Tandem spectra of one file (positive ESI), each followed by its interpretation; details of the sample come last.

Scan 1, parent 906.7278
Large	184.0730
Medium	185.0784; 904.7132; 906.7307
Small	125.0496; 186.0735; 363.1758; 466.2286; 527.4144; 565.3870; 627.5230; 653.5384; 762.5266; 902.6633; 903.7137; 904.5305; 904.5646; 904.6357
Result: Likely formula C54H100NO7P ([M+H]+, ion C54H101NO7P+). Likely class: Glycerophospholipids. Elutes at 9.6 min.

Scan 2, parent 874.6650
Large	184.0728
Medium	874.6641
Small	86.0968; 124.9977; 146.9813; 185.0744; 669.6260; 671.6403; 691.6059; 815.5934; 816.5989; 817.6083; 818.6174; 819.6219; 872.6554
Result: A weak lead: PC O-44:7, C52H92NO7P, [M+H]+. This scan alone may not settle the call. Elutes at 9.6 min.

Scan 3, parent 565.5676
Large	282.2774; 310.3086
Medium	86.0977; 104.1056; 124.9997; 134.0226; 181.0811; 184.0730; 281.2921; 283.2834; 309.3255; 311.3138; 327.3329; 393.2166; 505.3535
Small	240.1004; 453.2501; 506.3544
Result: By mass alone: 104.1056 C5H14NO+. Possible markers: 104.1056 (choline). No formula scored well. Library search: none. Elutes at 9.6 min.

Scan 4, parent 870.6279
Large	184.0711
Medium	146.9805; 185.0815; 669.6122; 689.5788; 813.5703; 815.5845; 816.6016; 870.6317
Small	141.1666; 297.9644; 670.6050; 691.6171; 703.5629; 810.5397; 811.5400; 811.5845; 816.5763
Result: A weak lead: PC 44:7, C52H90NO8P, [M+H-H2O]+. This scan alone may not settle the call. Elutes at 9.7 min.

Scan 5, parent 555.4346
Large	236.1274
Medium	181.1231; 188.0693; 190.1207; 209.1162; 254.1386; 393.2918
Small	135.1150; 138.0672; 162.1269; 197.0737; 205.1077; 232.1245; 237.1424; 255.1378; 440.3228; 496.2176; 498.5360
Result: Best ion formula, uncertain: C31H59N2O6+. Another ion of the same compound would help confirm this. Elutes at 9.7 min.

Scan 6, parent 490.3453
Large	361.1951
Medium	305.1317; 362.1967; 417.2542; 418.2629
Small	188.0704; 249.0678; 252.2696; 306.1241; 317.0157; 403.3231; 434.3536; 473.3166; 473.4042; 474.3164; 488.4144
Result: Fragments: 473.3166 C29H46O3P+, 417.2542 C25H38O3P+. Best ion formula, uncertain: C29H49NO3P+. Elutes at 9.8 min.

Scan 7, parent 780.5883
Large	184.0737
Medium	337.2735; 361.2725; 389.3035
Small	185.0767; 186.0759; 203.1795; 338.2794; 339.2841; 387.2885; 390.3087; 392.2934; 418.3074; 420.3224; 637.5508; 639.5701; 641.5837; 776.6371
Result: Fragment formulas: 389.3035 C25H41O3+, 361.2725 C23H37O3+. Best ion formula, uncertain: C45H83NO7P+. Likely class: Glycerophospholipids. Elutes at 9.8 min.

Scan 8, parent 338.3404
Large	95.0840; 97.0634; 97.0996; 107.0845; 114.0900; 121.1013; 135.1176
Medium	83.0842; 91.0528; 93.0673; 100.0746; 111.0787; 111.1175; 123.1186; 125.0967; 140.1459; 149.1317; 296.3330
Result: Assigned ions: 97.0996 C7H13+, 95.0840 C7H11+. Likely formula C22H43NO ([M+H]+, ion C22H44NO+). Elutes at 9.9 min.

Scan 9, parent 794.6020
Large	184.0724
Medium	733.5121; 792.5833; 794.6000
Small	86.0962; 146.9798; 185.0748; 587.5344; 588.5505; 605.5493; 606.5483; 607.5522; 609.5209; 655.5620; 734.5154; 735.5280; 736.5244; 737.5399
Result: A weak lead: PC O-38:5, C46H84NO7P, [M+H]+. This scan alone may not settle the call. Elutes at 9.9 min.

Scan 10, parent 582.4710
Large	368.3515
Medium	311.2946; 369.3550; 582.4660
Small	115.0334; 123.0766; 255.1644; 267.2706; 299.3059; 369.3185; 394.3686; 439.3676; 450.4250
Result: Best ion formula, uncertain: C34H64NO6+. This scan alone may not settle the call. Elutes at 10.0 min.

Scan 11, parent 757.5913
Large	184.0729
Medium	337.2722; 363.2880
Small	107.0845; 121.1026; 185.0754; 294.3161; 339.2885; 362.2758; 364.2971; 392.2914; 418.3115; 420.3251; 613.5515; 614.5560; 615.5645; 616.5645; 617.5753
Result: Candidate ion formulas, none certain: C42H81N2O9+ 0.11. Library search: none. Elutes at 10.0 min.

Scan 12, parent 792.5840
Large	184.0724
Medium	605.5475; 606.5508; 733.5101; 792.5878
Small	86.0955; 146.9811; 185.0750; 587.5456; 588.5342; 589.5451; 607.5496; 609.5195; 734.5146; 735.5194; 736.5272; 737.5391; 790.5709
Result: Precursor loses C3H9N to 733.5101. Best ion formula, uncertain: C46H83NO7P+. Likely class: Glycerophospholipids. This scan alone may not settle the call. Elutes at 10.0 min.

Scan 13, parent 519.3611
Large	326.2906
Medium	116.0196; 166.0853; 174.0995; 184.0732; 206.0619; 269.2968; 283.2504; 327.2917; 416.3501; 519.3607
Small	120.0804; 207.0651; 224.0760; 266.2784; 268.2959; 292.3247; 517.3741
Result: Likely formula C30H50N2O3S ([M+H]+, ion C30H51N2O3S+). Likely class: Carboxylic acids and derivatives. This scan alone may not settle the call. Elutes at 10.1 min.
Possible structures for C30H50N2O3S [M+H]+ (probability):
- CCCCCCCCC=CCCCCCCCCNC(CS)C(=O)NC(Cc1ccccc1)C(=O)O (in silico) (12%)
- CCCCCCCCCCCCCCCCCC1NC(C(=O)NC(Cc2ccccc2)C(=O)O)CS1 (in silico) (7%)
- something else (81%)

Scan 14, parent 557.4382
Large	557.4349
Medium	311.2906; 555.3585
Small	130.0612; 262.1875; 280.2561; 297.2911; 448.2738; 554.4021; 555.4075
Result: Best ion formula, uncertain: C30H62NaO7+. Another ion of the same compound would help confirm this. Elutes at 10.1 min.

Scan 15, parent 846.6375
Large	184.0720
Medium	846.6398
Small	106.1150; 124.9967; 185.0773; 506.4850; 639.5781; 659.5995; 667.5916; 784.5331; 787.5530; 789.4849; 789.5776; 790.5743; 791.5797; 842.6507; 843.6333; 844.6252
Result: A weak lead: PC O-42:7, C50H88NO7P, [M+H]+. This scan alone may not settle the call. Elutes at 10.1 min.

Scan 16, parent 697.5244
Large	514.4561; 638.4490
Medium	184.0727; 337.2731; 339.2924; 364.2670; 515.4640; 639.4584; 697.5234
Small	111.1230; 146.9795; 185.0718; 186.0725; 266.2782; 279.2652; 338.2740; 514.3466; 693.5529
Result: Precursor loses C3H9N to 638.4490. Probably SM 32:1;O2, C37H75N2O6P, as [M+Na]+. Elutes at 10.1 min.

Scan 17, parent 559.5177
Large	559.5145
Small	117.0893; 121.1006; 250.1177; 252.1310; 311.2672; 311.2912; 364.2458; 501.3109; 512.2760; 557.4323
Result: Ion formula C34H68N2NaO2+; adduct and structure open. Another ion of the same compound would help confirm this. Elutes at 10.1 min.

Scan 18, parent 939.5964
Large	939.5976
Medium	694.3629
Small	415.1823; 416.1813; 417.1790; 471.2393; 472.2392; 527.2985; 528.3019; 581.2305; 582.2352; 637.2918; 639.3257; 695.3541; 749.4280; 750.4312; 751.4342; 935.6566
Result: Tentatively CC(C)(C)c1cc(CCC(=O)OCC(CO)(COC(=O)CCc2cc(C(C)(C)C)c(O)c(C(C)(C)C)c2)COC(=O)CCc2cc(C(C)(C)C)c(O)c(C(C)(C)C)c2)cc(C(C)(C)C)c1O (C56H84O10, [M+Na]+). Another ion of the same compound would help confirm this. Elutes at 10.1 min.

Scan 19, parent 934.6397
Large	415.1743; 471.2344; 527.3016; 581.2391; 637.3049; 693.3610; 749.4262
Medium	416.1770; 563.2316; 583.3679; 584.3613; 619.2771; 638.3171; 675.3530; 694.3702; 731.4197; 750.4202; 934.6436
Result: Best ion formula, uncertain: C56H88NO10+. Another ion of the same compound would help confirm this. Elutes at 10.1 min.

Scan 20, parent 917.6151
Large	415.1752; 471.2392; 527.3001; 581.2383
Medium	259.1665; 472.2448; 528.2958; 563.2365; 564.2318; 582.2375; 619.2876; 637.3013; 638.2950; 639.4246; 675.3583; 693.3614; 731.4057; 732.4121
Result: Best ion formula, uncertain: C56H85O10+. This scan alone may not settle the call. Elutes at 10.1 min.

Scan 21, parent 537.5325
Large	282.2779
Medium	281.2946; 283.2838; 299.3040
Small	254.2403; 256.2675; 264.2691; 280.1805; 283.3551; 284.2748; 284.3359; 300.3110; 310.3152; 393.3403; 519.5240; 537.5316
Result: Main product ions: 299.3040 C18H39N2O+, 282.2779 C18H36NO+, 281.2946 C18H37N2+. [M+H]+ of C34H68N2O2; a weak lead is N-[2-(hexadecanoylamino)ethyl]hexadecanamide, CCCCCCCCCCCCCCCC(=O)NCCNC(=O)CCCCCCCCCCCCCCC or something close to it. Likely class: Fatty Acyls. Elutes at 10.2 min.
Possible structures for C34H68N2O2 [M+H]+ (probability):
- N-[2-(hexadecanoylamino)ethyl]hexadecanamide, CCCCCCCCCCCCCCCC(=O)NCCNC(=O)CCCCCCCCCCCCCCC (68%)
- something else (32%)

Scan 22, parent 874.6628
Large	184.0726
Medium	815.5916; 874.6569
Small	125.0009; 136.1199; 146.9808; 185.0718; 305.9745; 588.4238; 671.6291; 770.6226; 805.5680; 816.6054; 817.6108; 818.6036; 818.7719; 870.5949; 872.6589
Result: A weak lead: PC O-44:7, C52H92NO7P, [M+H]+. This scan alone may not settle the call. Elutes at 10.2 min.

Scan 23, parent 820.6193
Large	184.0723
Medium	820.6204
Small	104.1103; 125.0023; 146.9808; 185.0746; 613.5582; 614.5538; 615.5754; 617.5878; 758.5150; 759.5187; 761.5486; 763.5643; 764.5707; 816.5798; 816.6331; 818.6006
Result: A weak lead: PC O-40:6, C48H86NO7P, [M+H]+. This scan alone may not settle the call. Elutes at 10.2 min.

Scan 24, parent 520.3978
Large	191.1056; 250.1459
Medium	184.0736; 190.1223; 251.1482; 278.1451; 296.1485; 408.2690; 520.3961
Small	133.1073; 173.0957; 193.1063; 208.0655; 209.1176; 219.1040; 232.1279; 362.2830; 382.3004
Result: Fragments: 296.1485 C15H22NO5+, 193.1063 C8H17O5+, 191.1056 C12H15O2+, 190.1223 C12H16NO+, 173.0957 C12H13O+. Best ion formula, uncertain: C31H54NO5+. Elutes at 10.2 min.

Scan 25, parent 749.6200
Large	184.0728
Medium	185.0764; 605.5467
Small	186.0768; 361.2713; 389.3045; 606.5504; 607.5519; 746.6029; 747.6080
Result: Candidate ion formulas, none certain: C41H85N2O9+ 0.09. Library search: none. Elutes at 10.4 min.

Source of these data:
Source: Homo sapiens
Instrument: maXis
Material: sputum
Method: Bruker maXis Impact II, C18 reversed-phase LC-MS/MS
Clinical group: cystic fibrosis
Extract: ethyl acetate and methanol
Data set: Longitudinal CF Sputum Samples
Tags: Cystic Fibrosis
